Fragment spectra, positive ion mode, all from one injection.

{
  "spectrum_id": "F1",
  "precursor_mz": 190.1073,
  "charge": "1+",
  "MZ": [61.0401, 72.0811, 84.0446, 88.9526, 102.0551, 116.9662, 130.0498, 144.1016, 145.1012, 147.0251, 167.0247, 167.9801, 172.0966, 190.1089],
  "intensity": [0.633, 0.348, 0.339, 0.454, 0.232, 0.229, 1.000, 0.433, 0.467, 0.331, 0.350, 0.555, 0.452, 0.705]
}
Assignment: Losses from the precursor: H2O to 172.0966, CH2O2 to 144.1016. Fragments with one fitting formula: 130.0498 C5H8NO3+, 102.0551 C4H8NO2+, 84.0446 C4H6NO+, 72.0811 C4H10N+. No formula scored well. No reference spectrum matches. RT 171 s.

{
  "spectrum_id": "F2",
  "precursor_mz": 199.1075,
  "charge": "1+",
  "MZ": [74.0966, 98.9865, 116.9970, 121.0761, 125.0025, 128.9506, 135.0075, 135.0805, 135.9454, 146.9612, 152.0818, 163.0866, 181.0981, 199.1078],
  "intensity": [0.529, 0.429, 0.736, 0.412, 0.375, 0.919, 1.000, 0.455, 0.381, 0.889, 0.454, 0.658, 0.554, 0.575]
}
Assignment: Ion formula probably C9H15N2O3+. The call may need more than this one scan. Some main peaks are unassigned, so the spectrum may be mixed. RT 160 s.

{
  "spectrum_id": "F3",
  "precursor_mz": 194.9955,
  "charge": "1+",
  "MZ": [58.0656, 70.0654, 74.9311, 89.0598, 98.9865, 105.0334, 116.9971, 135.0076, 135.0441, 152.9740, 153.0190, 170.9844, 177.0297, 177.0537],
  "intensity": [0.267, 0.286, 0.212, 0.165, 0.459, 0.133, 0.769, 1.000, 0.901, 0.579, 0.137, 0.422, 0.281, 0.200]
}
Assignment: Probably not a sample metabolite as such: calcium adduct ion, CaC2H8N4O2Cl+. RT 158 s.

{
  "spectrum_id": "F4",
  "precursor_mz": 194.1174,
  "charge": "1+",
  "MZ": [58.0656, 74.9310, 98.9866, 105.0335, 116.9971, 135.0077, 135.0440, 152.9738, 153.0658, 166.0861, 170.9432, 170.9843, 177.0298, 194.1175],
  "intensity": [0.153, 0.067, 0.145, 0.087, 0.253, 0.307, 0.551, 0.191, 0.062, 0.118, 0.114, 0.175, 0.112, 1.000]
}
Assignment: Ion formula C11H16NO2+; adduct and structure open. RT 161 s.

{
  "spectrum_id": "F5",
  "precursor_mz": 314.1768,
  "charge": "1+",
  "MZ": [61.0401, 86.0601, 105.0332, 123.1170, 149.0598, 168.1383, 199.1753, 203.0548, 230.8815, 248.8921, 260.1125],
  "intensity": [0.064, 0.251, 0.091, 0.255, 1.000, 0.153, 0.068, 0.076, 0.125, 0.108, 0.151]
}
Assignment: Fragments with one fitting formula: 123.1170 C9H15+, 86.0601 C4H8NO+. Formula candidates: C16H28NO3S+ (59% of fragment height). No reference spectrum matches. RT 165 s.

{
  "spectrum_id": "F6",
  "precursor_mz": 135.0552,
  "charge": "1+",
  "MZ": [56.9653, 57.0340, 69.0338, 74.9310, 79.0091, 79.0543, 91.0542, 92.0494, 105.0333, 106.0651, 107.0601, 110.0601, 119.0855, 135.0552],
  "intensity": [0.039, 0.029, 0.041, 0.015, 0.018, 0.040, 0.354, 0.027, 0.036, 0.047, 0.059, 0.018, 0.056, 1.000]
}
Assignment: Ion formula C7H7N2O+; adduct and structure open. RT 163 s.

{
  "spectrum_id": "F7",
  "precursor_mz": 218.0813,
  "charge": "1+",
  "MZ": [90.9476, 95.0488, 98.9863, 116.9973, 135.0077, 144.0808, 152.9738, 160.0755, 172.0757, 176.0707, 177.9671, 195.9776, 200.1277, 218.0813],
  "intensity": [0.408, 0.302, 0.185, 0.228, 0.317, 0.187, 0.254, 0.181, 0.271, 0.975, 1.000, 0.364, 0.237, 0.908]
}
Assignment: Ion formula C12H12NO3+; adduct and structure open. A better scan would help confirm this. RT 161 s.

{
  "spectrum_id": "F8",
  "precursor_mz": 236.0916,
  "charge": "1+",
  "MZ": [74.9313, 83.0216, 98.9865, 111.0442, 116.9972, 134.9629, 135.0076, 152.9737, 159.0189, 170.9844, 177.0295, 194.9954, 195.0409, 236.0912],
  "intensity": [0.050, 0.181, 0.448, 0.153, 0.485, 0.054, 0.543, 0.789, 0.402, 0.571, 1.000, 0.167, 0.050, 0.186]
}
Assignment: Probably not a sample metabolite as such: calcium adduct ion, CaC6H18N3O4+. RT 166 s.

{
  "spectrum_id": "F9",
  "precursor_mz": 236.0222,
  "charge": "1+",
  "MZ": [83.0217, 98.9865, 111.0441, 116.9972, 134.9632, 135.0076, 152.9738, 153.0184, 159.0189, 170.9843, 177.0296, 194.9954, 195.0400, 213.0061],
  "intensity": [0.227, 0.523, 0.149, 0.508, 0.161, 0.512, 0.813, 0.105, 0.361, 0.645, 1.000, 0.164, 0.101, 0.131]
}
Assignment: Probably not a sample metabolite as such: calcium adduct ion, CaC7H8N4O3+. RT 161 s.

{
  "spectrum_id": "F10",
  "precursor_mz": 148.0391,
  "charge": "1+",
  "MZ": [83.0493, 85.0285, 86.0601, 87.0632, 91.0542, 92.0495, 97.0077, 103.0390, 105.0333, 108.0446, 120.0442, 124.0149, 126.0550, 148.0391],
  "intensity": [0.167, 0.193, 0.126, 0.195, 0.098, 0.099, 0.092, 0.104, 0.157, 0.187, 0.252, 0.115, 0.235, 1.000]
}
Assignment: C8H6NO2+; most likely C8H5NO2 as [M+H]+. No structure assigned. RT 160 s.

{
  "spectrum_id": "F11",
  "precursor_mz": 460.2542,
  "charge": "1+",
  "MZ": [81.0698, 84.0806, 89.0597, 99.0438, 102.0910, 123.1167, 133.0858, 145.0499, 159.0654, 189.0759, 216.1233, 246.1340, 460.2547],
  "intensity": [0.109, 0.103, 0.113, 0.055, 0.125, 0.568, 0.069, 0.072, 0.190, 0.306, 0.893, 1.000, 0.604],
  "assignment": ["C6H9+", "C5H10N+", "C4H9O2+", "C5H7O2+", "C5H12NO+", "C9H15+", "C6H13O3+", "C6H9O4+", "C7H11O4+", "C8H13O5+", "C10H18NO4+", "C11H20NO5+", "C22H38NO9+ (precursor)"]
}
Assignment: Ion formula probably C22H38NO9+. RT 164 s.

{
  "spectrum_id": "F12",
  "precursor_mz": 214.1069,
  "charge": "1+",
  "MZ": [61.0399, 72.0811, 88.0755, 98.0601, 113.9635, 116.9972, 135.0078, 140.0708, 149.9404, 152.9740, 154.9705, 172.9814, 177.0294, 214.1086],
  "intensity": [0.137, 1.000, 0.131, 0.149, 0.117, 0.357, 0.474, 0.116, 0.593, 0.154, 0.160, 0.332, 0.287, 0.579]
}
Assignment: Ion formula probably C10H16NO4+. RT 163 s.

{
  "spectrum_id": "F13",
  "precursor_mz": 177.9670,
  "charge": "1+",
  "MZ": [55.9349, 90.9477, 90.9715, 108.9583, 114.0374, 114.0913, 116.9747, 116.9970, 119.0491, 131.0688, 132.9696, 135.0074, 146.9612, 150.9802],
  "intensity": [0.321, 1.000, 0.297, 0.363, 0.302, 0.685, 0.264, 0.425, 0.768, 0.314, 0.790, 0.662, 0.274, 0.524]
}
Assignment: Likely inorganic or metal-containing ion. RT 164 s.

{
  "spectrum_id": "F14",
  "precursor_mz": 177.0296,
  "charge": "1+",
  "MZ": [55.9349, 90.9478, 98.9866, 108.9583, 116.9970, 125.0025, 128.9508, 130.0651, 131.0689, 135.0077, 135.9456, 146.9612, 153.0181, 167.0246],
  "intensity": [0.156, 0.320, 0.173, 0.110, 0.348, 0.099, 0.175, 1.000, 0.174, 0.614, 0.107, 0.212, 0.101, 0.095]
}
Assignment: No formula scored well. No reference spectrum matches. RT 165 s.

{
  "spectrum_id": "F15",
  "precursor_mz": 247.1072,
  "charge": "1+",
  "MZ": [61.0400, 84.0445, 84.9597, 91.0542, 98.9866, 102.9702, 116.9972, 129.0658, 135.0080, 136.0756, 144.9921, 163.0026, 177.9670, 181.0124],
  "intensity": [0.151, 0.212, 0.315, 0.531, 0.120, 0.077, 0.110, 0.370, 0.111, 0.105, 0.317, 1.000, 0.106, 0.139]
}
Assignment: Ion formula C13H15N2O3+; adduct and structure open. RT 158 s.

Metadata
Acquired on: Q Exactive
Run type: blank
Method: C18 RP-UHPLC, positive mode, Q Exactive
Data set: IIN - Seed Urine Data
Repository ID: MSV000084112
